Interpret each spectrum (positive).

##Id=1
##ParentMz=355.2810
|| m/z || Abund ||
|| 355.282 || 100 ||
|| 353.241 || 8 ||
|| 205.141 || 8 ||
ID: Ion formula probably C21H39O4+. This scan alone may not settle the call. RT 9.4 min.

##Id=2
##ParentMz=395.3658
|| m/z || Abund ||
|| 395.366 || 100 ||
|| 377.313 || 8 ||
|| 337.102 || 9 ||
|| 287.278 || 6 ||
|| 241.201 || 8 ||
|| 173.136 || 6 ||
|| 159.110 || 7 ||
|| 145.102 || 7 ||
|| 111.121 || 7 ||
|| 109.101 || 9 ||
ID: Ion formula probably C29H47+. This scan alone may not settle the call. RT 9.3 min.

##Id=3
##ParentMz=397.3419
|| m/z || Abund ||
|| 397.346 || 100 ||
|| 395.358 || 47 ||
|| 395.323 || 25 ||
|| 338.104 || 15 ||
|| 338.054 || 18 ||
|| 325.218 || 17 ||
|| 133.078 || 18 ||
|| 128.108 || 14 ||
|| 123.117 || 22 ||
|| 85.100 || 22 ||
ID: Ion formula probably C28H45O+. This scan alone may not settle the call. Some main peaks are unassigned, so the spectrum may be mixed. RT 9.4 min.

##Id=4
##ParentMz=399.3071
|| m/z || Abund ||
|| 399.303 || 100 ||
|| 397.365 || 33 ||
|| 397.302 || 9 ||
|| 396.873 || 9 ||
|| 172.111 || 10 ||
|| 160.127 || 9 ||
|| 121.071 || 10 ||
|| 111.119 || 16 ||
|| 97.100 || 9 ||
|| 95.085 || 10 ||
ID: Fragments with one fitting formula: 111.119 C8H15+, 97.100 C7H13+. RT 9.2 min.

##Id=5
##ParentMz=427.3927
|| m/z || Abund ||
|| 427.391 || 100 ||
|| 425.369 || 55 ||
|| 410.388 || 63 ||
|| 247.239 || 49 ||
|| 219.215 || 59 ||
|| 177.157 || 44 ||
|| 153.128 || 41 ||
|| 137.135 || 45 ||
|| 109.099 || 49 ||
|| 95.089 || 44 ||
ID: Ion formula probably C30H51O+. Some main peaks are unassigned, so the spectrum may be mixed. RT 9.2 min.

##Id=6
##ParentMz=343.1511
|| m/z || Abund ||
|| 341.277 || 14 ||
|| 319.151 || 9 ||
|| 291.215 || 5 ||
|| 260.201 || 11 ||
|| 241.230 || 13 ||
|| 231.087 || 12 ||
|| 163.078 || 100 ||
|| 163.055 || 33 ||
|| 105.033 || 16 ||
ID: [M+H]+ of C20H22O5, probably Di(propylene glycol) dibenzoate, CC(COCC(C)OC(=O)c1ccccc1)OC(=O)c1ccccc1. Some main peaks are unassigned, so the spectrum may be mixed. RT 9.3 min.

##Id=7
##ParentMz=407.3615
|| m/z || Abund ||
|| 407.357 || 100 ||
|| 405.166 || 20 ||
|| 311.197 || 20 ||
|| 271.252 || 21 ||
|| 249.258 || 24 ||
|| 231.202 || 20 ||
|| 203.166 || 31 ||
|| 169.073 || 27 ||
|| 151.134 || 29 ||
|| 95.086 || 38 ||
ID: Candidate ion formulas, none certain: C25H47N2O2+ (score 0.24, explains 52%). RT 9.1 min.

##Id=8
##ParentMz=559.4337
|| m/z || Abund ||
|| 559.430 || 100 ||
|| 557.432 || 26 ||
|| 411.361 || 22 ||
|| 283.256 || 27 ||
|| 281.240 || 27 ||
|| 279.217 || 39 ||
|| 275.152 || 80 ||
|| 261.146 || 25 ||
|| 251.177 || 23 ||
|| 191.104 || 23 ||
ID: Ion formula probably C35H59O5+. This scan alone may not settle the call. Some main peaks are unassigned, so the spectrum may be mixed. RT 9.2 min.

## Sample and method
Organism or sample type: Homo sapiens
Mass spectrometer: maXis
Method: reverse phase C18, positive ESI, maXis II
Extract: 80% methanol
Material: skin swab
Treatment: decomposition of donor body outdoors
Clinical group: deceased
Data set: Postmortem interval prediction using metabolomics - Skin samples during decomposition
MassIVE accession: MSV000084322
